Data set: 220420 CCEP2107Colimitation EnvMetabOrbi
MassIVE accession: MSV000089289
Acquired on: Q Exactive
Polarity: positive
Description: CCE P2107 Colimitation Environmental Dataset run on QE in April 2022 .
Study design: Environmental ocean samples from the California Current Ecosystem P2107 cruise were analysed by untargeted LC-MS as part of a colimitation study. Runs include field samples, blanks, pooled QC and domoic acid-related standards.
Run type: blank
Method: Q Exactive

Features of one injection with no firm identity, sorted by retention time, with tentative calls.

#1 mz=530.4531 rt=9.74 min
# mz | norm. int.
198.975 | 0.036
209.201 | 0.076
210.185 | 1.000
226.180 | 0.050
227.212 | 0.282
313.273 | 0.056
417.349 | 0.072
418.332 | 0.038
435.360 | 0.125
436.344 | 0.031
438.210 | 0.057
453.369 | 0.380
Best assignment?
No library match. Formula candidates: C29H60N3O5+, score 0.13.

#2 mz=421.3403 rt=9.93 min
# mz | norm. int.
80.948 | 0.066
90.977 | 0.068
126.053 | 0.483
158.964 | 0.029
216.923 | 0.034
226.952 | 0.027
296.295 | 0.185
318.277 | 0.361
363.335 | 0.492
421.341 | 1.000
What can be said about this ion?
Likely pendecamaine, CCCCCCCCCCCCCCCC(=O)NCCC[N+](C)(C)CC(=O)[O-] or a close isomer (C23H46N2O3, [M+Na]+). Confidence 0.77.
Chance of each structure for C23H46N2O3 [M+Na]+: 77% pendecamaine, CCCCCCCCCCCCCCCC(=O)NCCC[N+](C)(C)CC(=O)[O-]; 23% not listed
Peak formulas, by exact mass: 126.053: C4H9NNaO2+; 296.295: C19H38NO+ (loss of C4H8NNaO2); 318.277: C19H37NNaO+ (loss of C4H9NO2); 363.335: C21H44N2NaO+ (loss of C2H2O2); 421.341: C23H46N2NaO3+ precursor

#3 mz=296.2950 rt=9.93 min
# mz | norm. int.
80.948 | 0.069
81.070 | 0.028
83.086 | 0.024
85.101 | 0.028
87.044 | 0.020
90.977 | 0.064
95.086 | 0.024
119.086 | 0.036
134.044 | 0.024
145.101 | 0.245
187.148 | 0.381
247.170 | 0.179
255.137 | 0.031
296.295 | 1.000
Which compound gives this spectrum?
Best ion formula, uncertain: C19H38NO+. This spectrum alone may not be enough to confirm it.

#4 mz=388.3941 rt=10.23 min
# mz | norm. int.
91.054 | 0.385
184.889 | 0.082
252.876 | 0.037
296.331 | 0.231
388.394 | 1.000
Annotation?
[M]+ of C27H50N; a weak lead is N-Benzyldimethylstearyl ammonium, CCCCCCCCCCCCCCCCCC[N+](C)(C)Cc1ccccc1 or something close to it. Confidence 0.62.
Chance of each structure for C27H50N [M]+: 62% N-Benzyldimethylstearyl ammonium, CCCCCCCCCCCCCCCCCC[N+](C)(C)Cc1ccccc1; 38% not listed
Peak formulas, by exact mass: 91.054: C7H7+; 296.331: C20H42N+ (loss of C7H8); 388.394: C27H50N+ precursor

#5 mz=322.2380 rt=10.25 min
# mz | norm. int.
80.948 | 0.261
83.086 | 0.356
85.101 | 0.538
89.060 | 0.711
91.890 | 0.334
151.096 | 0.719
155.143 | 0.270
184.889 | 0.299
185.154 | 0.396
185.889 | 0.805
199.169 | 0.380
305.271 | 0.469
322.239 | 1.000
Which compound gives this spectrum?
Composition C19H32NO3+; not identified further. A better scan would help confirm this.

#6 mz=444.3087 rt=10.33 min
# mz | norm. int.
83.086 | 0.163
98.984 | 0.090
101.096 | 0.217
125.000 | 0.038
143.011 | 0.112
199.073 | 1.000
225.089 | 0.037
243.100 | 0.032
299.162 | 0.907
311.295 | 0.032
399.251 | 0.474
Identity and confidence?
Likely formula C20H43O7P ([M+NH4]+, ion C20H47NO7P+). Confidence 0.84.
Chance of each structure for C20H43O7P [M+NH4]+: 10% CCCCCCOCCOP(=O)(OCCOCCCC)OCCOCCCC (in silico); 90% not listed
Peak formulas, by exact mass: 83.086: C6H11+; 98.984: H4O4P+; 101.096: C6H13O+; 143.011: C2H8O5P+; 199.073: C6H16O5P+; 299.162: C12H28O6P+ (loss of C8H19NO); 399.251: C18H40O7P+ (loss of C2H7N)

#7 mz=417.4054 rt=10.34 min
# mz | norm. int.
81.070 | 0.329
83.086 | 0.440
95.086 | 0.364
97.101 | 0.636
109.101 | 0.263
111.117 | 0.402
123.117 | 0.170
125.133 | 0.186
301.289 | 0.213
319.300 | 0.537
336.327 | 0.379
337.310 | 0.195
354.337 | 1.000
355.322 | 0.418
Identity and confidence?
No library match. Formula candidates: C24H53N2O3+, score 0.17. By mass alone: 125.133 C9H17+, 123.117 C9H15+, 111.117 C8H15+, 109.101 C8H13+, 97.101 C7H13+, 95.086 C7H11+, 83.086 C6H11+, 81.070 C6H9+.

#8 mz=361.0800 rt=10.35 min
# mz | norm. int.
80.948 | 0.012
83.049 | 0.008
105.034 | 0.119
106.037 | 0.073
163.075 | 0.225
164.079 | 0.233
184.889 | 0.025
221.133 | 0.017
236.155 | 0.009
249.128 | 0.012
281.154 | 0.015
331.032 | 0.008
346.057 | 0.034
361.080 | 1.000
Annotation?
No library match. Formula candidates: C13H18N2O8P+, score 0.29; C14H18ClN2O7+, score 0.25; C18H14N2NaO5+, score 0.10.

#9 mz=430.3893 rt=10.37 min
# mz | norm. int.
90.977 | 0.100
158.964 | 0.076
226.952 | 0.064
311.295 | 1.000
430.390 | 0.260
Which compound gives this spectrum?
[M]+ of C25H52NO4; a weak lead is bis(2-hydroxyethyl)-methyl-(2-octadecanoyloxyethyl)azanium, CCCCCCCCCCCCCCCCCC(=O)OCC[N+](C)(CCO)CCO or something close to it. Confidence 0.58.
Chance of each structure: 58% bis(2-hydroxyethyl)-methyl-(2-octadecanoyloxyethyl)azanium, CCCCCCCCCCCCCCCCCC(=O)OCC[N+](C)(CCO)CCO as [M]+; 4% 2-(2-prop-2-enoxyethoxy)ethyl octadecanoate, C=CCOCCOCCOC(=O)CCCCCCCCCCCCCCCCC as [M+NH4]+; 3% 2-[2-[2-(methylamino)ethoxy]ethoxy]ethyl octadecanoate, CCCCCCCCCCCCCCCCCC(=O)OCCOCCOCCNC as [M+H]+; 35% not listed
Peak formulas, by exact mass: 311.295: C20H39O2+ (loss of C5H13NO2); 430.390: C25H52NO4+ precursor

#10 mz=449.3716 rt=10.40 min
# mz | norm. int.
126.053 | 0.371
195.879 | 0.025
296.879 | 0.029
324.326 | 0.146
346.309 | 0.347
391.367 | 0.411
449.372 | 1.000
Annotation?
[M+Na]+ of C25H50N2O3; a weak lead is carboxymethyl-dimethyl-[3-(octadecanoylamino)propyl]azanium, CCCCCCCCCCCCCCCCCC(=O)NCCC[N+](C)(C)CC(=O)[O-] or something close to it. Confidence 0.58.
Chance of each structure for C25H50N2O3 [M+Na]+: 58% carboxymethyl-dimethyl-[3-(octadecanoylamino)propyl]azanium, CCCCCCCCCCCCCCCCCC(=O)NCCC[N+](C)(C)CC(=O)[O-]; 42% not listed
Peak formulas, by exact mass: 126.053: C4H9NNaO2+; 324.326: C21H42NO+ (loss of C4H8NNaO2); 346.309: C21H41NNaO+ (loss of C4H9NO2); 391.367: C23H48N2NaO+ (loss of C2H2O2); 449.372: C25H50N2NaO3+ precursor

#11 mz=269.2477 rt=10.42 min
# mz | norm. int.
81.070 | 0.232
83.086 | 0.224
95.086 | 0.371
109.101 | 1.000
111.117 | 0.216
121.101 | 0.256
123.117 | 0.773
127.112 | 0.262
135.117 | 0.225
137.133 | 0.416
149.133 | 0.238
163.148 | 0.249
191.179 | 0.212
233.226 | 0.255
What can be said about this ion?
Likely formula C17H32O2 ([M+H]+, ion C17H33O2+). Confidence 0.83.
Peak formulas, by exact mass: 81.070: C6H9+ (loss of C11H24O2); 83.086: C6H11+ (loss of C11H22O2); 95.086: C7H11+ (loss of C10H22O2); 109.101: C8H13+ (loss of C9H20O2); 111.117: C8H15+ (loss of C9H18O2); 121.101: C9H13+ (loss of C8H20O2); 123.117: C9H15+ (loss of C8H18O2); 127.112: C8H15O+ (loss of C9H18O); 135.117: C10H15+ (loss of C7H18O2); 137.133: C10H17+ (loss of C7H16O2); 191.179: C14H23+ (loss of C3H10O2); 233.226: C17H29+ (loss of 2 H2O)

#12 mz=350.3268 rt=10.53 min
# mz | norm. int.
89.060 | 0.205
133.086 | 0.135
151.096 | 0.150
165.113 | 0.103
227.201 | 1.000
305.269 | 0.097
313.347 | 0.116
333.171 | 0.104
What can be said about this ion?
Composition C19H44NO4+; not identified further. Much of the strong signal is not assigned to this ion.

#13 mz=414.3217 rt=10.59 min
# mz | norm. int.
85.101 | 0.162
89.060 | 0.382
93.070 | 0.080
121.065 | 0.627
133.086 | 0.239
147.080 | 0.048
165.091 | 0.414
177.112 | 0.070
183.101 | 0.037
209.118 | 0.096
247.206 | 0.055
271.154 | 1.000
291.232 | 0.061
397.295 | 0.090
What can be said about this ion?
Likely formula C23H40O5 ([M+NH4]+, ion C23H44NO5+). Confidence 1.00.
Chance of each structure for C23H40O5 [M+NH4]+: 30% CCCCCCC(C)(C)c1ccc(OCCOCCOCCOCCO)cc1; 70% not listed
Peak formulas, by exact mass: 85.101: C6H13+; 93.070: C7H9+; 121.065: C8H9O+; 147.080: C10H11O+; 165.091: C10H13O2+; 209.118: C12H17O3+; 271.154: C14H23O5+ (loss of C9H21N); 397.295: C23H41O5+ (loss of NH3)

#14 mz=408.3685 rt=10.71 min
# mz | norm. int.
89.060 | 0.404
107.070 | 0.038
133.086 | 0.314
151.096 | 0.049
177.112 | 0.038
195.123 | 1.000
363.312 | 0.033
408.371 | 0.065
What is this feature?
Likely formula C22H46O5 ([M+NH4]+, ion C22H50NO5+). Confidence 0.84.
Chance of each structure for C22H46O5 [M+NH4]+: 30% 2-[2-[2-(2-tetradecoxyethoxy)ethoxy]ethoxy]ethanol, CCCCCCCCCCCCCCOCCOCCOCCOCCO; 3% CCCCCCCCCCCCC(C)OCCOCCOCCOCCO (in silico); 67% not listed
Peak formulas, by exact mass: 151.096: C6H15O4+; 195.123: C8H19O5+; 408.371: C22H50NO5+ precursor

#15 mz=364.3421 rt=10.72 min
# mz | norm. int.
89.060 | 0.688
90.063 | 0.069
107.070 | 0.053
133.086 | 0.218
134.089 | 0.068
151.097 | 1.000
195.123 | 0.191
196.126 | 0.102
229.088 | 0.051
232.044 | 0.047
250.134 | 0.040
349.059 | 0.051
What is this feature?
Likely formula C20H42O4 ([M+NH4]+, ion C20H46NO4+). Class: Organooxygen compounds. Confidence 0.77.
Chance of each structure for C20H42O4 [M+NH4]+: 51% 2-[2-(2-tetradecoxyethoxy)ethoxy]ethanol, CCCCCCCCCCCCCCOCCOCCOCCO; 5% 2-[2-(2-tetradecan-2-yloxyethoxy)ethoxy]ethanol, CCCCCCCCCCCCC(C)OCCOCCOCCO; 44% not listed
Peak formulas, by exact mass: 107.070: C4H11O3+; 151.097: C6H15O4+
